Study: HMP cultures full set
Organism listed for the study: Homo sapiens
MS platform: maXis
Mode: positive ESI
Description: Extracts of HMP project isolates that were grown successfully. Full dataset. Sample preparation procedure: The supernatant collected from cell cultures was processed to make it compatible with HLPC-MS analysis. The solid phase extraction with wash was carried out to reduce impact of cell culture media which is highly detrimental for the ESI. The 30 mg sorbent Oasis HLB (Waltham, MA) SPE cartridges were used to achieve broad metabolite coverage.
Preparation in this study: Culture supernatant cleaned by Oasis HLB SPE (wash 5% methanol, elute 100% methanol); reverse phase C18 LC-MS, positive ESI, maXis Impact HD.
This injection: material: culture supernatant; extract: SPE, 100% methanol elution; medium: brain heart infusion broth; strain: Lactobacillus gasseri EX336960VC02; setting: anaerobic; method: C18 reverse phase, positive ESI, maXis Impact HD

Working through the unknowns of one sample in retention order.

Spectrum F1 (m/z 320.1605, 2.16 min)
faint (0-10%)	128.0897	166.0876	303.1346 [C16H19N2O4+ (NH3 lost)]	110.0674	156.0798 [C11H10N+]
moderate (10-40%)	263.1399 [C14H19N2O3+ (C2H3NO lost)]	320.1623 [precursor]	120.0789
intense (40-100%)	127.0862 [C6H11N2O+]	155.0817 [C7H11N2O2+]
Identity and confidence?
[M+H]+ of C16H21N3O4; probably Gly-Pro-Phe, NCC(=O)N1CCCC1C(=O)NC(Cc1ccccc1)C(=O)O or a near isomer. Class: Polypeptides.
Ranked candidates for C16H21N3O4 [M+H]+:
Gly-Pro-Phe, NCC(=O)N1CCCC1C(=O)NC(Cc1ccccc1)C(=O)O 72%
not listed 28%

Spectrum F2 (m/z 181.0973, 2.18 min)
faint (0-10%)	153.1026 [C8H13N2O+ (CO lost)]	102.0531	114.0522	122.0904	84.0405	152.1044	120.0744	159.9686
moderate (10-40%)	125.0712 [C6H9N2O+ (C3H4O lost)]
intense (40-100%)	181.0969 [precursor]
Identity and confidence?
The ion is C9H13N2O2+. A better scan would help confirm this.

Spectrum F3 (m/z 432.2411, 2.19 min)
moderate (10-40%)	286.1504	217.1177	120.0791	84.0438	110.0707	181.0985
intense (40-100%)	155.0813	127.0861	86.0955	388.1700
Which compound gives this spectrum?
Fragments with one fitting formula: 86.0955 C5H12N+, 84.0438 C4H6NO+. Possible markers: 86.0955 (leucine or isoleucine immonium), 84.0438 (glutamate or glutamine fragment). No confident formula. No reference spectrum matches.

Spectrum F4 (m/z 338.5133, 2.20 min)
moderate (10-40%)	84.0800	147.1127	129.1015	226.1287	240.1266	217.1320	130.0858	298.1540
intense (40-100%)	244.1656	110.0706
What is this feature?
Fragments with one fitting formula: 84.0800 C5H10N+. Possible markers: 84.0800 (lysine or pipecolate immonium). No confident formula. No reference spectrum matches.

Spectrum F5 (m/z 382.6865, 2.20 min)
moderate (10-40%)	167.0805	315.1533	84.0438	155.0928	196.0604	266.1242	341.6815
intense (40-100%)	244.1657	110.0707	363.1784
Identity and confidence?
Fragments with one fitting formula: 84.0438 C4H6NO+. Possible markers: 84.0438 (glutamate or glutamine fragment). No confident formula. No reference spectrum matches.

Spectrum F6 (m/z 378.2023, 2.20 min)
faint (0-10%)	216.1420	129.1027 [C6H13N2O+]	119.0488 [C8H7O+]	86.0607 [C4H8NO+]
moderate (10-40%)	378.2018 [precursor]	261.1226 [C14H17N2O3+]	233.1273 [C13H17N2O2+]	86.0957 [C5H12N+]
intense (40-100%)	215.1387 [C10H19N2O3+]	136.0752 [C8H10NO+]
Identity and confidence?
[M+H]+ of C19H27N3O5; a weak lead is Tyr-Pro-Val, CC(C)C(NC(=O)C1CCCN1C(=O)C(N)Cc1ccc(O)cc1)C(=O)O or something close to it.
Ranked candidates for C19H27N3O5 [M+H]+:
Tyr-Pro-Val, CC(C)C(NC(=O)C1CCCN1C(=O)C(N)Cc1ccc(O)cc1)C(=O)O 70%
not listed 30%

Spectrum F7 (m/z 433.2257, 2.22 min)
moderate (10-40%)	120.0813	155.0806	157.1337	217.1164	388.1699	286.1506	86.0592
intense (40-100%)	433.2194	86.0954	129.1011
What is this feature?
Fragments with one fitting formula: 157.1337 C8H17N2O+, 86.0954 C5H12N+, 86.0592 C4H8NO+. Possible markers: 86.0954 (leucine or isoleucine immonium). No confident formula. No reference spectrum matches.

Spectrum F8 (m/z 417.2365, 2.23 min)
moderate (10-40%)	155.0824	417.2357 [precursor]	129.1015 [C6H13N2O+]	157.1329 [C8H17N2O+]	120.0817	84.0789
intense (40-100%)	86.0962 [C5H12N+]	215.1397 [C10H19N2O3+]	233.1318	358.6958
Which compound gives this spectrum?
Best ion formula, uncertain: C18H33N4O7+. The call may need more than this one scan.

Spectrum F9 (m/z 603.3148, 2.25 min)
faint (0-10%)	136.0755 [C8H10NO+]	169.1337 [C9H17N2O+]	245.1324	504.2459	233.1291 [C13H17N2O2+]
moderate (10-40%)	147.0766 [C5H11N2O3+]	407.1931	197.1288 [C10H17N2O2+]
intense (40-100%)	603.3148 [precursor]	244.1296
Best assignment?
[M+H]+ of C29H42N6O8; probably CC(C)C(N)C(=O)N1CCCC1C(=O)NC(Cc1ccc(O)cc1)C(=O)N1CCCC1C(=O)NC(CCC(N)=O)C(=O)O or a near isomer. Class: Polypeptides.
Ranked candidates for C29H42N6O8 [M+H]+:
CC(C)C(N)C(=O)N1CCCC1C(=O)NC(Cc1ccc(O)cc1)C(=O)N1CCCC1C(=O)NC(CCC(N)=O)C(=O)O 77%
not listed 23%

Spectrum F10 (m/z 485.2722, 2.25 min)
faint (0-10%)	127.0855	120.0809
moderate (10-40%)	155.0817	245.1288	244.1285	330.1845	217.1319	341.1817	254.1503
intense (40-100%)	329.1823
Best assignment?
No confident formula. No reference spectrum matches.

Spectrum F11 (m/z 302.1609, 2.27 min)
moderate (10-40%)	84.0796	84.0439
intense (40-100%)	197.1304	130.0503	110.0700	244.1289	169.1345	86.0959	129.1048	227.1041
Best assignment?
Fragments with one fitting formula: 86.0959 C5H12N+, 84.0796 C5H10N+, 84.0439 C4H6NO+. Possible markers: 86.0959 (leucine or isoleucine immonium), 84.0796 (lysine or pipecolate immonium), 84.0439 (glutamate or glutamine fragment). No confident formula. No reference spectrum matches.

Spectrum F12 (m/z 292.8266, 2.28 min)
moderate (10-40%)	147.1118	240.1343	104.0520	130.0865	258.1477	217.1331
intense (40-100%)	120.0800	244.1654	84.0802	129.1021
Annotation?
Fragments with one fitting formula: 84.0802 C5H10N+. Possible markers: 84.0802 (lysine or pipecolate immonium). No confident formula. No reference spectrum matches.

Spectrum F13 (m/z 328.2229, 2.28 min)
moderate (10-40%)	183.1481 [C10H19N2O+]	231.1703 [C11H23N2O3+ (C5H7NO lost)]	211.1449 [C11H19N2O2+]	86.0949 [C5H12N+]	129.1005 [C6H13N2O+]	84.0788
intense (40-100%)	169.1332 [C9H17N2O+]	197.1278 [C10H17N2O2+]	328.2216 [precursor]	229.1536 [C11H21N2O3+ (C5H9NO lost)]
Annotation?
C16H30N3O4+; most likely C16H29N3O4 as [M+H]+. No structure assigned. Class: Carboxylic acids and derivatives.
Ranked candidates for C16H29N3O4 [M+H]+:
Diprotin B, CC(C)CC(NC(=O)C1CCCN1C(=O)C(N)C(C)C)C(=O)O 30%
CCC(C)C(NC(=O)C1CCCN1C(=O)C(N)C(C)C)C(=O)O 30%
not listed 40%

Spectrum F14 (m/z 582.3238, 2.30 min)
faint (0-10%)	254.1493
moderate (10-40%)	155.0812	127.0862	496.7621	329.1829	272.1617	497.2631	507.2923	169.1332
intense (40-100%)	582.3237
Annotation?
Losses from the precursor: C2H5NO2 to 507.2923. No confident formula. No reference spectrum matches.

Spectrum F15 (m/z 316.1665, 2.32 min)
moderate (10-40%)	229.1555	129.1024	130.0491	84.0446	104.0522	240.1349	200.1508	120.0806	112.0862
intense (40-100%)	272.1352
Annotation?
Fragments with one fitting formula: 130.0491 C5H8NO3+, 129.1024 C6H13N2O+, 84.0446 C4H6NO+. Possible markers: 84.0446 (glutamate or glutamine fragment). No confident formula. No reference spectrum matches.

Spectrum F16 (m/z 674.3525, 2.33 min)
faint (0-10%)	245.1321	261.1232 [C14H17N2O3+]	130.0499 [C5H8NO3+]	268.1658
moderate (10-40%)	147.0766 [C5H11N2O3+]	505.2496	674.3497	233.1293 [C13H17N2O2+]
intense (40-100%)	244.1301	504.2463
Annotation?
[M+H]+ of C32H47N7O9; a weak lead is CC(N)C(=O)NC(C(=O)N1CCCC1C(=O)NC(Cc1ccc(O)cc1)C(=O)N1CCCC1C(=O)NC(CCC(N)=O)C(=O)O)C(C)C or something close to it.
Ranked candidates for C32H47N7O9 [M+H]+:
CC(N)C(=O)NC(C(=O)N1CCCC1C(=O)NC(Cc1ccc(O)cc1)C(=O)N1CCCC1C(=O)NC(CCC(N)=O)C(=O)O)C(C)C 51%
not listed 49%

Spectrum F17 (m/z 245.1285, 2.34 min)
moderate (10-40%)	171.1035 [C12H13N+•]	167.0719 [C12H9N+•]	168.0786	157.0879 [C11H11N+•]	170.0962 [C12H12N+ (C2H5NO2 lost)]	188.0697 [C11H10NO2+ (C3H7N lost)]
intense (40-100%)	172.1115 [C12H14N+ (C2H3NO2 lost)]	182.0968 [C13H12N+ (CH5NO2 lost)]	245.1276 [precursor]	228.1020 [C14H14NO2+ (NH3 lost)]
Annotation?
[M+H]+ of C14H16N2O2; a weak lead is CC1(C)NC(C(=O)O)Cc2c1[nH]c1ccccc21 or something close to it.
Ranked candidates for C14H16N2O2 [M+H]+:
CC1(C)NC(C(=O)O)Cc2c1[nH]c1ccccc21 36%
CCC1NC(C(=O)O)Cc2c1[nH]c1ccccc21 18%
not listed 46%

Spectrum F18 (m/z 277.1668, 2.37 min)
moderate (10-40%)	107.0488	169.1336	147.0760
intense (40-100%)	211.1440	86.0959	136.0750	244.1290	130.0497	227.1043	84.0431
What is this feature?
Fragments with one fitting formula: 169.1336 C9H17N2O+, 86.0959 C5H12N+. Possible markers: 86.0959 (leucine or isoleucine immonium). No confident formula. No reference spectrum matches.

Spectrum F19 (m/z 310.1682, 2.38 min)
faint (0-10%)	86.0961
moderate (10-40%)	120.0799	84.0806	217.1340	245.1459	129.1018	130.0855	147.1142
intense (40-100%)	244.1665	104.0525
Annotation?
Fragments with one fitting formula: 86.0961 C5H12N+, 84.0806 C5H10N+. Possible markers: 84.0806 (lysine or pipecolate immonium). Candidate ion formulas, none certain: C13H28NO5S+ (63% of fragment height). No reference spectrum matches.

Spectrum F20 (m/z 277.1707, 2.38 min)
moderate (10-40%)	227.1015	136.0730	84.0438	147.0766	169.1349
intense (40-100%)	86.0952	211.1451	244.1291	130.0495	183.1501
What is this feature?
Fragments with one fitting formula: 86.0952 C5H12N+, 84.0438 C4H6NO+. Possible markers: 86.0952 (leucine or isoleucine immonium), 84.0438 (glutamate or glutamine fragment). No confident formula. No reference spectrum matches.

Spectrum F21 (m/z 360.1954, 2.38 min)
faint (0-10%)	120.0811
moderate (10-40%)	360.1939 [precursor]	104.0525 [C4H10NS+]	86.0957 [C5H12N+]	217.1335 [C13H17N2O+]	229.1021 [C15H17S+]	201.1044 [C9H17N2OS+]	245.1284 [C14H17N2O2+]	230.1573
intense (40-100%)	229.1548 [C11H21N2O3+]
What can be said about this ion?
C16H30N3O4S+; most likely C16H29N3O4S as [M+H]+. No structure assigned.
Ranked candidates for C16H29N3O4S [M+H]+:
Met-Pro-Ile, CCC(C)C(NC(=O)C1CCCN1C(=O)C(N)CCSC)C(=O)O 26%
Met-Pro-Leu, CSCCC(N)C(=O)N1CCCC1C(=O)NC(CC(C)C)C(=O)O 21%
not listed 53%

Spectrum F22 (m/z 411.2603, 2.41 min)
faint (0-10%)	112.1113 [C7H14N+]	216.1428	294.1829
moderate (10-40%)	153.1016 [C8H13N2O+]	197.1282 [C10H17N2O2+]	411.2609 [precursor]	169.1339 [C9H17N2O+]	181.0968 [C9H13N2O2+]
intense (40-100%)	215.1390 [C10H19N2O3+]	298.1766
Annotation?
C20H35N4O5+; most likely C20H34N4O5 as [M+H]+. No structure assigned.

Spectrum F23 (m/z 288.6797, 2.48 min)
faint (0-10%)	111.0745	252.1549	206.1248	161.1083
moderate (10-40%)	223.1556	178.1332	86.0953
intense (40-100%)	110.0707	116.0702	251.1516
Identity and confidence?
Fragments with one fitting formula: 86.0953 C5H12N+. Possible markers: 86.0953 (leucine or isoleucine immonium). No confident formula. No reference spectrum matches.

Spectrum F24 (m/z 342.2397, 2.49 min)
moderate (10-40%)	243.1341 [C11H19N2O4+ (C6H13N lost)]	213.0863 [C9H13N2O4+]	215.1411 [C15H19O+]	230.1148	245.1881 [C15H23N3+•]
intense (40-100%)	183.1491 [C10H19N2O+]	229.1539 [C11H21N2O3+]	211.1450	86.0955 [C5H12N+]	342.2398 [precursor]
Best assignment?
[M+H]+ of C17H31N3O4; probably diprotin A, CCC(C)C(N)C(=O)N1CCCC1C(=O)NC(C(=O)O)C(C)CC or a near isomer.

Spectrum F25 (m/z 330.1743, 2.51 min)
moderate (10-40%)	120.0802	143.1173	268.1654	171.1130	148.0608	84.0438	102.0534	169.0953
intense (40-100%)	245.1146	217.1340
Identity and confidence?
Fragments with one fitting formula: 102.0534 C4H8NO2+, 84.0438 C4H6NO+. Possible markers: 84.0438 (glutamate or glutamine fragment). No confident formula. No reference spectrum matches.

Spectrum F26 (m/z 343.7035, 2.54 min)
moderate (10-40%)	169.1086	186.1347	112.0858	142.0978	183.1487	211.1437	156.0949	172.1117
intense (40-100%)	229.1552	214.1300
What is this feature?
No confident formula. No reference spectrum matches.

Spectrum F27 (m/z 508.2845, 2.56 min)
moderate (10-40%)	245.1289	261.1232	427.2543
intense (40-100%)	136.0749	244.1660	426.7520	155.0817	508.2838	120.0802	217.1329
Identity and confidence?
No confident formula. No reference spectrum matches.

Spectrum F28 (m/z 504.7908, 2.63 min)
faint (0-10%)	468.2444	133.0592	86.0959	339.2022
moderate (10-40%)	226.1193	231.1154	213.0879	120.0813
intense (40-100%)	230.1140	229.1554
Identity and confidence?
Fragments with one fitting formula: 86.0959 C5H12N+. No confident formula. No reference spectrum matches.

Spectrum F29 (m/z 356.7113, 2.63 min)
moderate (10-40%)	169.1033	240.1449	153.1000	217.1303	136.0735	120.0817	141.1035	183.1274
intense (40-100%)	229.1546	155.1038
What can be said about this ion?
No confident formula. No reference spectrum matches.

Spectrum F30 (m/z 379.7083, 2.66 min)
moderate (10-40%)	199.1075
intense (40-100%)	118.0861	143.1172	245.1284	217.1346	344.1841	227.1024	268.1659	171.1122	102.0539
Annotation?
Fragments with one fitting formula: 118.0861 C5H12NO2+, 102.0539 C4H8NO2+. No confident formula. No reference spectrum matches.

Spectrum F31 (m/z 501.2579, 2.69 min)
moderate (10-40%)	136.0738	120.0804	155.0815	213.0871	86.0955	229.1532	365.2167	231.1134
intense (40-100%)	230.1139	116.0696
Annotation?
Fragments with one fitting formula: 116.0696 C5H10NO2+, 86.0955 C5H12N+. No confident formula. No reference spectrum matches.

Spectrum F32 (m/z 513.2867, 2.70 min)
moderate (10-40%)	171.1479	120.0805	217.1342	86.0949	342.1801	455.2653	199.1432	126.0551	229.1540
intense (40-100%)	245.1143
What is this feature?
Fragments with one fitting formula: 126.0551 C6H8NO2+, 86.0949 C5H12N+. Possible markers: 86.0949 (leucine or isoleucine immonium). No confident formula. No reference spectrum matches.

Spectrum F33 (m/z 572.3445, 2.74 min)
moderate (10-40%)	376.2254 [C25H30NO2+]	169.1326 [C9H17N2O+]	120.0805	217.1335 [C13H17N2O+]	474.2794	279.1712	245.1222 [C9H17N4O4+]
intense (40-100%)	473.2757 [C25H37N4O5+ (C5H9NO lost)]	572.3453 [precursor]	197.1286 [C10H17N2O2+]
Which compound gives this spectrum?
[M+H]+ of C30H45N5O6; a weak lead is CC(C)CC(NC(=O)C(Cc1ccccc1)NC(=O)C1CCCN1C(=O)C1CCCN1C(=O)C(N)C(C)C)C(=O)O or something close to it. Class: Polypeptides.
Ranked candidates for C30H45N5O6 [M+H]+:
CC(C)CC(NC(=O)C(Cc1ccccc1)NC(=O)C1CCCN1C(=O)C1CCCN1C(=O)C(N)C(C)C)C(=O)O 53%
CCC(C)C(NC(=O)C(Cc1ccccc1)NC(=O)C1CCCN1C(=O)C1CCCN1C(=O)C(N)C(C)C)C(=O)O (in silico) 5%
not listed 42%

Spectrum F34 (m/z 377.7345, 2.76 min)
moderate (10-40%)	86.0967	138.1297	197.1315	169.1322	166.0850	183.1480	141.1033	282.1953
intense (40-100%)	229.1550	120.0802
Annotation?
Fragments with one fitting formula: 86.0967 C5H12N+. Possible markers: 86.0967 (leucine or isoleucine immonium). No confident formula. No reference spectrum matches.
